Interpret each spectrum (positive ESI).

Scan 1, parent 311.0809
156.0772 100 C6H10N3O2+ (*Nc1cc(OC)nc(OC)n1)
108.0454 45 C6H6NO+
156.0115 37 C6H6NO2S+ (*S(=O)(=O)c1ccc(N)cc1)
311.0804 18 precursor
173.0581 13 C9H7N3O+•
245.1038 12 C12H13N4O2+ (loss of H2O2S)
155.0686 10
218.0239 9 C6H8N3O4S+ (*S(=O)(=O)Nc1cc(OC)nc(OC)n1)
92.0504 8 C6H6N+ (*c1ccc(N)cc1)
154.0606 8
157.0789 8
230.0789 6
141.0545 6 C7H9O3+ (loss of C5H6N4OS)
127.0510 3
157.0161 3
157.0505 3
174.0616 3
126.0650 2
131.0019 2
110.0626 2
219.0287 2
158.0105 2
149.0157 2
110.0464 2
Assignment: Likely Sulfadimethoxine, COc1cc(NS(=O)(=O)c2ccc(N)cc2)nc(OC)n1 (C12H14N4O4S, [M+H]+). Class: Benzene and substituted derivatives. (p = 0.78). Observed at 3.9 min.
Chance of each structure for C12H14N4O4S [M+H]+: Sulfadimethoxine, COc1cc(NS(=O)(=O)c2ccc(N)cc2)nc(OC)n1, p=0.78; sulphamoprine, COc1cc(OC)nc(NS(=O)(=O)c2ccc(N)cc2)n1, p=0.09; Sulfadoxine, COc1ncnc(NS(=O)(=O)c2ccc(N)cc2)c1OC, p=0.05; something else, p=0.08

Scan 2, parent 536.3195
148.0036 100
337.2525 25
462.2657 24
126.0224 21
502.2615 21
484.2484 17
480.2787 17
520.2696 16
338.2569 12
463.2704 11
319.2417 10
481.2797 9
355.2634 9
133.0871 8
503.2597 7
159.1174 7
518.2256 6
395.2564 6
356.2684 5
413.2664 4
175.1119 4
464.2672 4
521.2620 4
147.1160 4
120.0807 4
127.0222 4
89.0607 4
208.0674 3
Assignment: By mass alone: 159.1174 C12H15+, 133.0871 C6H13O3+. Observed at 4.0 min.

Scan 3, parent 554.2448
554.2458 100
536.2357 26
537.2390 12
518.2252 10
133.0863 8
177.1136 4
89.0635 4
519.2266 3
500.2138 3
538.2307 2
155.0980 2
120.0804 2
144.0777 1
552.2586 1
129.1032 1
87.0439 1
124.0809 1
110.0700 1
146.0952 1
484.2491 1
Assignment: Losses from the precursor: H2O to 536.2357, 2 H2O to 518.2252, 3 H2O to 500.2138. By mass alone: 129.1032 C6H13N2O+, 120.0804 C8H10N+, 87.0439 C4H7O2+. Observed at 4.0 min.

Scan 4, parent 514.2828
335.2376 100 C24H31O+ (loss of C2H13NO6S)
353.2476 48 C24H33O2+ (loss of C2H11NO5S)
460.2528 39 C26H38NO4S+ (loss of 3 H2O)
126.0229 34 C2H8NO3S+
478.2626 30 C26H40NO5S+ (loss of 2 H2O)
336.2408 30
227.1417 25
317.2274 24 C24H29+ (loss of C2H15NO7S)
199.1484 15 C15H19+
253.1602 14 C18H21O+
479.2662 13
354.2512 11
461.2560 10
235.1487 10 C18H19+
496.2746 10 C26H42NO6S+ (loss of H2O)
208.0625 9
307.2432 9 C23H31+
318.2284 8
371.2592 8 C24H35O3+ (loss of C2H9NO4S)
225.1648 8 C17H21+
209.1309 8
145.1022 7 C11H13+
197.1318 7
159.1174 6 C12H15+
352.1572 6 C18H26NO4S+ (loss of C8H18O3)
293.2286 6
228.1459 6
293.1902 6
Assignment: [M+H]+ of C26H43NO7S; best candidate, uncertain: 7-oxo-taurodeoxycholate, CC(CCC(=O)NCCS(=O)(=O)O)C1CCC2C3C(=O)CC4CC(O)CCC4(C)C3CC(O)C12C. Class: Steroids and steroid derivatives. (p = 0.70). Observed at 4.1 min.
Chance of each structure for C26H43NO7S [M+H]+: 7-oxo-taurodeoxycholate, CC(CCC(=O)NCCS(=O)(=O)O)C1CCC2C3C(=O)CC4CC(O)CCC4(C)C3CC(O)C12C, p=0.70; something else, p=0.30

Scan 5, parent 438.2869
438.2849 100 precursor
274.2155 62
275.2217 9
292.2289 8 C18H30NO2+ (loss of C6H10O4)
293.2264 4 C22H29+ (loss of C2H11NO6)
Assignment: Tentative composition C24H40NO6+. (p = 0.57). Observed at 4.2 min.

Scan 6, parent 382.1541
182.0499 100
250.1113 74 C10H20NO4S+ (loss of C6H4N4)
194.0502 29 C7H8N5S+ (loss of C9H16O4)
251.1142 9
382.1538 8 precursor
183.0528 5
184.0465 4 C5H6N5O3+ (loss of C11H18OS)
134.0475 4
195.0518 3
252.1088 3
348.2099 2
Assignment: Likely CSc1nc(NCC=C(C)C)c2ncn(C3OC(CO)C(O)C3O)c2n1 (C16H23N5O4S, [M+H]+). Class: Purine nucleosides. (p = 0.75). Observed at 4.5 min.
Chance of each structure for C16H23N5O4S [M+H]+: CSc1nc(NCC=C(C)C)c2ncn(C3OC(CO)C(O)C3O)c2n1, p=0.75; something else, p=0.25

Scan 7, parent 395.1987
272.1279 100 C16H18NO3+ (loss of C7H9NO)
376.2482 28
273.1313 10
344.2229 9
377.2521 6
271.1209 4
Assignment: Tentative composition C23H27N2O4+. A better scan would help confirm this. (p = 0.75). Observed at 4.7 min.

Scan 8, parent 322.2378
322.2379 100 precursor
290.2116 50 C18H28NO2+ (loss of CH4O)
291.2145 12
262.2154 10
179.1313 8 C11H17NO+•
136.0764 8 C8H10NO+ (loss of C11H22O2)
263.2200 2
123.0689 2
122.0617 2
149.0840 2
178.1237 2
206.1536 2
292.2214 1
Assignment: Tentatively methyl 12-(5-hydroxy-6-methyl-2-pyridinyl)dodecanoate, COC(=O)CCCCCCCCCCCc1ccc(O)c(C)n1 or a related isomer (C19H31NO3, [M+H]+). (p = 0.51). Observed at 4.8 min.
Chance of each structure for C19H31NO3 [M+H]+: methyl 12-(5-hydroxy-6-methyl-2-pyridinyl)dodecanoate, COC(=O)CCCCCCCCCCCc1ccc(O)c(C)n1, p=0.27; something else, p=0.73

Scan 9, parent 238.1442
178.1230 100 C11H16NO+ (loss of C2H4O2)
136.1132 24 C9H14N+ (loss of C4H6O3)
148.0760 16 C9H10NO+ (loss of C4H10O2)
238.1433 10 precursor
179.1264 8
109.0657 7 C7H9O+ (loss of C6H11NO2)
150.1282 4
137.0948 4
149.0846 3
121.0884 3
119.0875 3
137.1160 2
180.1295 2
162.0902 2
166.0862 2
122.0995 2
123.0666 1
107.0722 1
135.1050 1
91.0537 1
108.0812 1
109.1018 1
120.0816 1
117.0672 1
Assignment: C13H20NO3+; most likely C13H19NO3 as [M+H]+. No structure assigned. (p = 0.85). Observed at 4.9 min.

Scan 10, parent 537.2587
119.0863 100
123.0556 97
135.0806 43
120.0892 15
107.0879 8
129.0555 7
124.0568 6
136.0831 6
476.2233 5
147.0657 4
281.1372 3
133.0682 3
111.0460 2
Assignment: By mass alone: 129.0555 C6H9O3+, 119.0863 C9H11+. Observed at 5.8 min.

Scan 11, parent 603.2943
155.0117 100 C3H8O5P+
287.2388 51 C20H31O+
361.2731 40 C23H37O3+
269.2251 38
133.1003 31
203.1808 20 C15H23+
147.1179 17 C11H15+
119.0869 16 C9H11+
171.1167 13 C13H15+
185.1337 13 C14H17+
145.1033 12
161.1337 12 C12H17+
175.1481 12 C13H19+
245.2282 11 C18H29+
98.9874 11
288.2421 11
189.1613 11
129.0679 9
317.0662 9
199.1491 9 C15H19+
121.1035 9
143.0851 8 C11H11+
270.2260 8
177.1638 7 C13H21+
177.1248 7
105.0734 7
131.0857 7 C10H11+
157.1012 7 C12H13+
Assignment: Tentative composition C29H48O11P+. (p = 0.69). Observed at 6.1 min.

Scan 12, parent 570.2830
184.0739 100 C5H15NO4P+
385.2741 91
481.2351 54 C25H38O7P+ (loss of C3H7NO2)
98.9853 31 H4O4P+
173.0201 27
386.2787 24
155.0114 21 C3H8O5P+
568.2632 19
145.1027 18
463.2238 18 C25H36O6P+ (loss of C3H9NO3)
88.0403 17 C3H6NO2+
195.0010 16
482.2401 15
171.1178 15 C13H15+
207.9992 13
133.1026 13 C10H13+
131.0887 12
361.2782 12 C26H35N+•
129.0696 12 C10H9+
227.1803 11 C17H23+
401.2676 11
173.1296 10
213.1639 10 C16H21+
293.2252 10 C15H34O3P+
311.2353 10 C15H36O4P+
105.0694 9 C8H9+
117.0694 9 C9H9+
242.0432 9 C6H13NO7P+
Assignment: Probably LPS 22:6, C28H44NO9P, as [M+H]+. (p = 0.80). Observed at 6.2 min.

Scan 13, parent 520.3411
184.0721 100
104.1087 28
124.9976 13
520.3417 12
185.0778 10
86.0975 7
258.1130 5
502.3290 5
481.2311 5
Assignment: The ion is C26H51NO7P+. A better scan would help confirm this. Observed at 6.3 min.

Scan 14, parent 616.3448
313.2754 100 C19H37O3+
540.0093 59
188.0918 45 C8H14NO4+
532.3030 29
477.9929 20
558.0135 20
475.9921 14
514.2956 14 C26H45NO7P+ (loss of CH10O5)
393.9754 14
413.9770 12
152.0692 11
314.2748 10
533.2996 10
415.9724 10
289.9435 9
455.9902 9
286.9925 8
220.0361 8
331.9503 8
437.2018 8
294.0732 7 C10H17NO7P+
247.9335 7
206.1009 7
351.9575 7
140.0682 6
562.3186 5 C27H49NO9P+ (loss of 3 H2O)
309.9501 5
Assignment: C27H55NO12P+; most likely C27H54NO12P as [M+H]+. No structure assigned. Class: Glycerophospholipids. (p = 0.87). Observed at 6.3 min.
Chance of each structure for C27H54NO12P [M+H]+: CCCCCCCCCCCCCCCC(=O)OCC(O)COP(=O)(O)OCCNCC1(O)OCC(O)C(O)C1O, p=0.41; CCCCCCCCCCCCCCCC(=O)OC(CO)COP(=O)(O)OCCNCC1(O)OCC(O)C(O)C1O, p=0.13; something else, p=0.46

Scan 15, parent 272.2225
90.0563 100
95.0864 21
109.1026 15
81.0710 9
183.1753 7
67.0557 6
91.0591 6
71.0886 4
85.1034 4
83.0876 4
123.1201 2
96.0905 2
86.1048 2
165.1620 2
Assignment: The ion is C15H30NO3+. A better scan would help confirm this. Observed at 6.4 min.

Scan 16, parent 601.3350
341.3057 100 C21H41O3+
342.3098 23
155.0109 13 C3H8O5P+
313.1581 4
267.2703 4
173.0236 3
335.0767 3
261.0374 3
98.9870 3
343.3157 2
317.0628 2
421.2798 2
109.1010 1
429.3240 1
314.1610 1
95.0863 1
Assignment: Probably LPI 18:0, C27H53O12P, as [M+H]+. (p = 0.78). Observed at 7.0 min.

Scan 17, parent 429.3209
165.0914 100 C10H13O2+
429.3199 54 precursor
166.0948 16
373.2267 11
355.2172 8
311.2910 6
371.1909 6
205.1242 5 C13H17O2+
109.1016 4
337.2033 3
137.0985 3
163.0772 3
Assignment: Tentative composition C24H45O6+. A better scan would help confirm this. (p = 0.70). Observed at 7.4 min.

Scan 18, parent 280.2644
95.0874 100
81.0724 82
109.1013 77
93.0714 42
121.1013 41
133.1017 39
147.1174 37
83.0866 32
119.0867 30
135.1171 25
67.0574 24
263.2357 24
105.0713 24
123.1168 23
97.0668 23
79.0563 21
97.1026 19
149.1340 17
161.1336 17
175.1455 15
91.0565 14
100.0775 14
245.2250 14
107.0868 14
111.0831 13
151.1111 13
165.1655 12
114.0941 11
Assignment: The ion is C18H34NO+. A better scan would help confirm this. Some main peaks are unassigned, so the spectrum may be mixed. Observed at 7.5 min.

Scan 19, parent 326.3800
326.3789 100 precursor
186.2225 16 C12H28N+ (loss of C10H20)
184.2057 4 C12H26N+ (loss of C10H22)
Assignment: Tentatively Didecyl-dimethylammonium, CCCCCCCCCC[N+](C)(C)CCCCCCCCCC or a related isomer (C22H48N, [M]+). Class: Organonitrogen compounds. A better scan would help confirm this. (p = 0.60). Observed at 7.5 min.
Chance of each structure for C22H48N [M]+: Didecyl-dimethylammonium, CCCCCCCCCC[N+](C)(C)CCCCCCCCCC, p=0.60; something else, p=0.40

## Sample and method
Organism or sample type: Mus musculus
MS platform: impact
This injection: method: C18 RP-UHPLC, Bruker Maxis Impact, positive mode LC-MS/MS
Tags: GNPS, Metabolomics, mus musculus
